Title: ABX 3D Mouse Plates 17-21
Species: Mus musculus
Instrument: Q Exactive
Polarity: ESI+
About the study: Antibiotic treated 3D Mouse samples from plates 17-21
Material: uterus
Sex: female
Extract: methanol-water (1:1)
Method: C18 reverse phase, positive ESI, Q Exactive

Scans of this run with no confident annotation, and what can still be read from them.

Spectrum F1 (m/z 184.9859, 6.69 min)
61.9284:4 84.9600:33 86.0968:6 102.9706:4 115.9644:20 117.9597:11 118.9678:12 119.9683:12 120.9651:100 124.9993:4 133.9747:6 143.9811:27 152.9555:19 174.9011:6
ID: Likely inorganic or metal-containing ion.

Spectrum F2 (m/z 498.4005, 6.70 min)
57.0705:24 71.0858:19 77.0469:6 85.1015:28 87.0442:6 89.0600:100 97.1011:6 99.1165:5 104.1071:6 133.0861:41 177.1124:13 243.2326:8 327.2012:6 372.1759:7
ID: [M+NH4]+ of C25H52O8; a weak lead is CCCCCCCCCCCOCCOCCOCCOCCOCCOCCOCCO or something close to it. Class: Organooxygen compounds.
Annotated peaks: 327.2012 C14H31O8+; 243.2326 C15H31O2+; 177.1124 C8H17O4+; 133.0861 C6H13O3+; 99.1165 C7H15+; 97.1011 C7H13+; 89.0600 C4H9O2+; 87.0442 C4H7O2+; 85.1015 C6H13+; 71.0858 C5H11+; 57.0705 C4H9+
Ranked candidates for C25H52O8 [M+NH4]+: CCCCCCCCCCCOCCOCCOCCOCCOCCOCCOCCO, p=69%; other, p=31%

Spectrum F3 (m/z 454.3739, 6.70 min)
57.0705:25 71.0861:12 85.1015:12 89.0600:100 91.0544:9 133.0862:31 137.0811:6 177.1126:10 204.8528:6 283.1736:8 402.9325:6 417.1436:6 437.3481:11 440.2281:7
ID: [M+NH4]+ of C23H48O7; a weak lead is CCCCCCCCCCCOCCOCCOCCOCCOCCOCCO or something close to it. Class: Organooxygen compounds.
Annotated peaks: 437.3481 C23H49O7+; 177.1126 C8H17O4+; 137.0811 C5H13O4+; 133.0862 C6H13O3+; 91.0544 C7H7+; 89.0600 C4H9O2+; 85.1015 C6H13+; 71.0861 C5H11+; 57.0705 C4H9+
Ranked candidates for C23H48O7 [M+NH4]+: CCCCCCCCCCCOCCOCCOCCOCCOCCOCCO, p=65%; other, p=35%

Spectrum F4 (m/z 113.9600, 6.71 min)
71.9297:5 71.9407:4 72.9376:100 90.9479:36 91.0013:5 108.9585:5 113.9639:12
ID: Likely inorganic or metal-containing ion.

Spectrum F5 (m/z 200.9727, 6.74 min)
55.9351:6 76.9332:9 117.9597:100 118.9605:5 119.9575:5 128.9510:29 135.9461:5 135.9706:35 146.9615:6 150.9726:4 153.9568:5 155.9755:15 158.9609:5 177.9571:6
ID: Likely inorganic or metal-containing ion.

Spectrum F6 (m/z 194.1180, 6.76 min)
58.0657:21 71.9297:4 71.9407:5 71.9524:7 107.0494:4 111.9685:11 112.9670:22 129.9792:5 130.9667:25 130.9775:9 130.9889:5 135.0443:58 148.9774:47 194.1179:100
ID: Tentative composition C11H16NO2+.

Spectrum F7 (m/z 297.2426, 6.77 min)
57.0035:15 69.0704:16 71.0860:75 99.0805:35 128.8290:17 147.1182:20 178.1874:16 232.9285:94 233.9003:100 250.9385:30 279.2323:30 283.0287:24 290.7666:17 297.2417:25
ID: Tentative composition C18H33O3+. Some main peaks are unassigned, so the spectrum may be mixed.

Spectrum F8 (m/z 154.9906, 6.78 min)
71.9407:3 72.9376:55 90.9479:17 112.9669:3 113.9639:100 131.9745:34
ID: Likely inorganic or metal-containing ion.
